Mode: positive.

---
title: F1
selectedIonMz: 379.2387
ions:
  77.0374: 0.03
  81.0699: 0.04  # C6H9+
  95.0854: 0.08  # C7H11+
  105.0333: 1.00  # C7H5O+
  106.0370: 0.07
  122.0599: 0.24  # C7H8NO+
  134.0600: 0.06  # C8H8NO+
  137.1322: 0.21  # C10H17+
  138.1369: 0.02
  154.1587: 0.16  # C10H20N+
  257.2012: 0.02
  258.1848: 0.14  # C17H24NO+ (C7H7NO lost)
  259.1867: 0.02
  379.2403: 0.06  # precursor
Annotation: Tentatively N-[(5-benzamido-1,3,3-trimethylcyclohexyl)methyl]benzamide, CC1(C)CC(NC(=O)c2ccccc2)CC(C)(CNC(=O)c2ccccc2)C1 (C24H30N2O2, [M+H]+). Likely class: Benzene and substituted derivatives. Retention time: 5.7 min.
Possible structures for C24H30N2O2 [M+H]+ (probability): N-[(5-benzamido-1,3,3-trimethylcyclohexyl)methyl]benzamide, CC1(C)CC(NC(=O)c2ccccc2)CC(C)(CNC(=O)c2ccccc2)C1: 0.65; N-[4-(2-benzamidopropan-2-yl)-1-methylcyclohexyl]benzamide, CC1(NC(=O)c2ccccc2)CCC(C(C)(C)NC(=O)c2ccccc2)CC1: 0.04; something else: 0.31

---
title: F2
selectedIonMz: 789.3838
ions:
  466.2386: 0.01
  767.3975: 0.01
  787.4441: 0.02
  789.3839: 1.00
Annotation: Best ion formula, uncertain: C44H54N4NaO8+. This ion alone may not settle the call. Retention time: 5.8 min.

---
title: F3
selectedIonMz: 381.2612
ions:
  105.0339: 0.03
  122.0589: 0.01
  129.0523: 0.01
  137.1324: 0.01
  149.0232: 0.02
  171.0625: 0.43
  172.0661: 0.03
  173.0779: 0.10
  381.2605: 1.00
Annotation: Candidate ion formulas, none certain: C20H38NaO5+ (score 0.12, explains 60%). Retention time: 5.8 min.

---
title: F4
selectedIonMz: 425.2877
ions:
  171.0634: 0.05  # C6H12NaO4+
  173.0794: 0.03
  215.0890: 0.62  # C8H16NaO5+
  216.0909: 0.06
  217.1049: 0.07  # C8H18NaO5+
  365.2649: 0.02
  423.2684: 0.01
  425.2871: 1.00  # precursor
Annotation: Ion C22H42NaO6+, likely [M+Na]+ of C22H42O6; structure open. Retention time: 5.9 min.

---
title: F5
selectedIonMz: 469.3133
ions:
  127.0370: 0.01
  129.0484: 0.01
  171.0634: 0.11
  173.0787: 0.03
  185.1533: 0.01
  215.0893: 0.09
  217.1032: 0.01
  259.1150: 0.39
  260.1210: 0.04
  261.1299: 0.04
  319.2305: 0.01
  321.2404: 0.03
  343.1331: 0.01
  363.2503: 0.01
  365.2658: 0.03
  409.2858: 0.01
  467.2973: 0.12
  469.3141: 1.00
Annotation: Candidate ion formulas, none certain: C24H46NaO7+ (score 0.48, explains 69%). Retention time: 5.9 min.

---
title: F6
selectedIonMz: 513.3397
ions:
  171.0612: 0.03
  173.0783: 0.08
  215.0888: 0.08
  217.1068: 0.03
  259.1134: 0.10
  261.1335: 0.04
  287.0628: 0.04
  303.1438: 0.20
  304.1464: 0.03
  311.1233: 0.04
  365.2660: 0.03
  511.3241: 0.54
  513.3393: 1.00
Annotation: Best ion formula, uncertain: C26H50NaO8+. Retention time: 5.9 min.

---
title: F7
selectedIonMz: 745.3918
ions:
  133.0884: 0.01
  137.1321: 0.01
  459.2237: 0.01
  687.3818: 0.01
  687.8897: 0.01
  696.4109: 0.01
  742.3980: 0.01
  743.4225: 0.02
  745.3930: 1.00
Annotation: Best ion formula, uncertain: C43H54N4NaO6+. This ion alone may not settle the call. Retention time: 6.0 min.

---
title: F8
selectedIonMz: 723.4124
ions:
  105.0333: 0.16  # C7H5O+
  137.1322: 0.26  # C10H17+
  148.0392: 0.07  # C8H6NO2+
  149.0238: 0.07  # C8H5O3+
  154.1590: 0.23  # C10H20N+
  258.1856: 0.32  # C17H24NO+
  284.1659: 0.11
  300.2078: 0.09
  301.1918: 0.12  # C18H25N2O2+
  302.1768: 0.13  # C21H22N2+•
  405.2174: 0.16  # C25H29N2O3+
  422.2442: 0.12  # C25H32N3O3+
  448.2240: 0.28
  449.2151: 0.16
  466.2338: 0.21  # C26H32N3O5+
  602.3602: 0.21
  603.3615: 0.09
  723.4119: 1.00  # precursor
Annotation: Ion C43H55N4O6+, likely [M+H]+ of C43H54N4O6; structure open. Retention time: 6.0 min.

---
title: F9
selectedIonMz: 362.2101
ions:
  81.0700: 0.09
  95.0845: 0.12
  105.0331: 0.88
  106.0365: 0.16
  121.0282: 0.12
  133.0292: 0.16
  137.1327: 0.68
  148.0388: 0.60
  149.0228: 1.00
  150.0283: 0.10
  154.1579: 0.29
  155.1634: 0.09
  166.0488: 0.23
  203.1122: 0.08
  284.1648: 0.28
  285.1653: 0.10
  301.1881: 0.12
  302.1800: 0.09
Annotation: Small ions: 137.1327 C10H17+, 81.0700 C6H9+. Candidate ion formulas, none certain: C17H33NO5P+ (score 0.09, explains 52%). Retention time: 6.0 min.

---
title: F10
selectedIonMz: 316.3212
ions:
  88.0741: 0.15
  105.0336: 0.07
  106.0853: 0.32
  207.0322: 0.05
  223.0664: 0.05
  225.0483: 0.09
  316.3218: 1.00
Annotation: The ion is C19H42NO2+. A better scan would help confirm this. Retention time: 6.1 min.

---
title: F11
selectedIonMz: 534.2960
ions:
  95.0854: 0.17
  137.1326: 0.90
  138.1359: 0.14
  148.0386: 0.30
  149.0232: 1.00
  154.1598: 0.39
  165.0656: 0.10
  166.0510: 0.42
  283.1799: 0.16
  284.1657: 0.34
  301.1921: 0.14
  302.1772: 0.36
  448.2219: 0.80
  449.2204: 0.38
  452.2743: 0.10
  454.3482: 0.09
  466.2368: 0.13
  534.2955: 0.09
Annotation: Small ions: 137.1326 C10H17+, 95.0854 C7H11+. Retention time: 6.2 min.

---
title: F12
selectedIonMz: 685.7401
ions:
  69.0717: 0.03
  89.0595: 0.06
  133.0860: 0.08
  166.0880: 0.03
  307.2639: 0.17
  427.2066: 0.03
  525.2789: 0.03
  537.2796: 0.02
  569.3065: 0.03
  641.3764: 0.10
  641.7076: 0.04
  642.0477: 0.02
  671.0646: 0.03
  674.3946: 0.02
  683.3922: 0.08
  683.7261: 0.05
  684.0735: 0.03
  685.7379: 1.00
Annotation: Small ions: 133.0860 C6H13O3+, 89.0595 C4H9O2+. Possible markers: 133.0860 (polyethylene glycol unit), 89.0595 (polyethylene glycol unit). Retention time: 6.4 min.

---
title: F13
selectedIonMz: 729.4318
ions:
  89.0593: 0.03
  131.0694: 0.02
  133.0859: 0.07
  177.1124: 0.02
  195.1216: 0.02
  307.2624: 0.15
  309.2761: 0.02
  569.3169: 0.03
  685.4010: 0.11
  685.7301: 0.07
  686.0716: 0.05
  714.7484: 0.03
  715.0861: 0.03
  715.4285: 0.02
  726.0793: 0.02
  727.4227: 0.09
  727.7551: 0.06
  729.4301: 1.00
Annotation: Small ions: 133.0859 C6H13O3+, 89.0593 C4H9O2+. Possible markers: 133.0859 (polyethylene glycol unit), 89.0593 (polyethylene glycol unit). Retention time: 6.4 min.

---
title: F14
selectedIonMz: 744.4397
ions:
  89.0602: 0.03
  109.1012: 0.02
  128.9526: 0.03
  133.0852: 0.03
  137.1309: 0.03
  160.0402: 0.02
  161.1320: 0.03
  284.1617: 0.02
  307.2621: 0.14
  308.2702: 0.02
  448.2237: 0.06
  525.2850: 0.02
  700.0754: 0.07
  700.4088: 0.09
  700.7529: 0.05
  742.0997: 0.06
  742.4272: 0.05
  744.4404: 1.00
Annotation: Small ions: 161.1320 C12H17+, 109.1012 C8H13+, 89.0602 C4H9O2+. Possible markers: 89.0602 (polyethylene glycol unit). Retention time: 6.4 min.

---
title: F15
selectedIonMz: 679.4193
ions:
  105.0340: 0.16  # C7H5O+
  122.0602: 0.09  # C7H8NO+
  134.0588: 0.08  # C6H6N4+•
  137.1325: 0.25  # C10H17+
  154.1589: 0.21  # C10H20N+
  258.1849: 0.33  # C17H24NO+
  259.1913: 0.08  # C15H23N4+
  284.1664: 0.09
  307.2648: 0.11
  405.2157: 0.28  # C25H29N2O3+
  406.2213: 0.13
  422.2416: 0.18  # C25H32N3O3+
  423.2424: 0.09  # C29H31N2O+
  454.3450: 0.12  # C33H44N+
  557.3876: 0.10  # C40H49N2+ (C2H6N2O4 lost)
  558.3704: 0.20
  559.3713: 0.08
  679.4229: 1.00  # precursor
Annotation: Ion C42H55N4O4+, likely [M+H]+ of C42H54N4O4; structure open. Retention time: 6.4 min.

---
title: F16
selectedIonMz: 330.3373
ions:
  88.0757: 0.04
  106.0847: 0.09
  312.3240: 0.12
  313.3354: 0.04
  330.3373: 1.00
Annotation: The ion is C20H44NO2+. A better scan would help confirm this. Retention time: 6.5 min.

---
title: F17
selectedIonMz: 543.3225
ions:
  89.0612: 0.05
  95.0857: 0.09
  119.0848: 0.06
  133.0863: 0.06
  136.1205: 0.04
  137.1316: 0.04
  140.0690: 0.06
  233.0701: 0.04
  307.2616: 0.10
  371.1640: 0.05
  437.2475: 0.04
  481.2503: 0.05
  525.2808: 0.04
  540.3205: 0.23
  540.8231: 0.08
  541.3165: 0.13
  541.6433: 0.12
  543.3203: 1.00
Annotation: Small ions: 133.0863 C6H13O3+, 119.0848 C9H11+, 95.0857 C7H11+. Possible markers: 133.0863 (polyethylene glycol unit). Retention time: 6.5 min.

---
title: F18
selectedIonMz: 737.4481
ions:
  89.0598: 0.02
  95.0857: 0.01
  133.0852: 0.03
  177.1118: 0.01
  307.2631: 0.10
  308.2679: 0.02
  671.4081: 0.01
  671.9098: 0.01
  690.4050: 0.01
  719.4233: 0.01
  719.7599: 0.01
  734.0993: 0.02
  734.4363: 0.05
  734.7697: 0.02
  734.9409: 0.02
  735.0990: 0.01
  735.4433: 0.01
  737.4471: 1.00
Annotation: Best ion formula, uncertain: C40H65O12+. A better scan would help confirm this. Retention time: 6.5 min.

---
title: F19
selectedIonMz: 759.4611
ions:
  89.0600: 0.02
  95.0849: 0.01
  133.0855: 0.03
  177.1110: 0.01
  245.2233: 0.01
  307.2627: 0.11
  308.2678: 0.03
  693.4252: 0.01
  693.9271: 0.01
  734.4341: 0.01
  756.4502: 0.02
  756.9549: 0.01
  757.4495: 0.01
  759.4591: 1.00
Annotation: Small ions: 133.0855 C6H13O3+, 95.0849 C7H11+, 89.0600 C4H9O2+. Possible markers: 133.0855 (polyethylene glycol unit), 89.0600 (polyethylene glycol unit). Retention time: 6.5 min.

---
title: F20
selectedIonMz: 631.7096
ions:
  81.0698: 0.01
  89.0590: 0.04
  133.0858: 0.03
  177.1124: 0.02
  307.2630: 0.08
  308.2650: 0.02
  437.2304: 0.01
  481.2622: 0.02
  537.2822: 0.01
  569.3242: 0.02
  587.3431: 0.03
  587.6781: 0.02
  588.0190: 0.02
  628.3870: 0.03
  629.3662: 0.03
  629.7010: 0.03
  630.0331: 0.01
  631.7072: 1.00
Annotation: Small ions: 133.0858 C6H13O3+, 89.0590 C4H9O2+, 81.0698 C6H9+. Possible markers: 133.0858 (polyethylene glycol unit), 89.0590 (polyethylene glycol unit). Retention time: 6.6 min.

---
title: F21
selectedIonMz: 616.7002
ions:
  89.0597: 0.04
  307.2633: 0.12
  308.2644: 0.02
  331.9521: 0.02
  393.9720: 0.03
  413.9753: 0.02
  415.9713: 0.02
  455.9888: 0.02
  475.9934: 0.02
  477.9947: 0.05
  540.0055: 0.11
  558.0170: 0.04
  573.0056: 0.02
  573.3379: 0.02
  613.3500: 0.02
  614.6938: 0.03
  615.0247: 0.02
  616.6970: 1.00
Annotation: Small ions: 89.0597 C4H9O2+. Possible markers: 89.0597 (polyethylene glycol unit). Retention time: 6.6 min.

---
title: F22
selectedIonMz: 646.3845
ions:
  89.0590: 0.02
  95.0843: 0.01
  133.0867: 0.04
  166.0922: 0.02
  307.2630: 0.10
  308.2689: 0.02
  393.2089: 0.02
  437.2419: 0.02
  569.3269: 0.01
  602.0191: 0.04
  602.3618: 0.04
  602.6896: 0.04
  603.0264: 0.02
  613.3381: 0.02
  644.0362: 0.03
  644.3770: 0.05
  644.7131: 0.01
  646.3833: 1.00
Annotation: Small ions: 89.0590 C4H9O2+. Possible markers: 89.0590 (polyethylene glycol unit). Retention time: 6.6 min.

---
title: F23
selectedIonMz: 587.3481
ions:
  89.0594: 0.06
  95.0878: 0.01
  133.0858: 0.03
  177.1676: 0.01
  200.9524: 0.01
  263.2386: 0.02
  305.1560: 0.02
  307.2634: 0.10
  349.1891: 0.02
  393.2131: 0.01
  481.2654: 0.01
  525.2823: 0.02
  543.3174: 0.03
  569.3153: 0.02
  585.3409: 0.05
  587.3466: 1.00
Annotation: Small ions: 133.0858 C6H13O3+, 89.0594 C4H9O2+. Possible markers: 133.0858 (polyethylene glycol unit), 89.0594 (polyethylene glycol unit). Retention time: 6.6 min.

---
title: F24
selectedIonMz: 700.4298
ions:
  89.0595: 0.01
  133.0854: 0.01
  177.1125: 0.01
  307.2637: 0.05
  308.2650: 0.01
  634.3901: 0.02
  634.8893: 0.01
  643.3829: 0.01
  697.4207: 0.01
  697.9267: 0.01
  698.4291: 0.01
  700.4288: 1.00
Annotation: Small ions: 133.0854 C6H13O3+, 89.0595 C4H9O2+. Possible markers: 133.0854 (polyethylene glycol unit). Retention time: 6.7 min.

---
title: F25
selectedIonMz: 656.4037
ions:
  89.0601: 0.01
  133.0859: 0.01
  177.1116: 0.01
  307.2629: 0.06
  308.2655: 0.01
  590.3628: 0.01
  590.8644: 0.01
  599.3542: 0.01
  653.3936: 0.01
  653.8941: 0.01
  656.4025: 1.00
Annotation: Small ions: 133.0859 C6H13O3+, 89.0601 C4H9O2+. Possible markers: 133.0859 (polyethylene glycol unit). Retention time: 6.7 min.

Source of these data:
Source given for the study: Marine Sediment
Mass spectrometer: impact
Study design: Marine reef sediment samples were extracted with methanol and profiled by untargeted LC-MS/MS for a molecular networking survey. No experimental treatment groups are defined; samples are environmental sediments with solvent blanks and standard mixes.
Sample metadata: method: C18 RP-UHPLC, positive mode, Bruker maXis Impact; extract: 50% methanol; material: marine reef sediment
Dataset: SEED Sediment Samples Dec 2018
MassIVE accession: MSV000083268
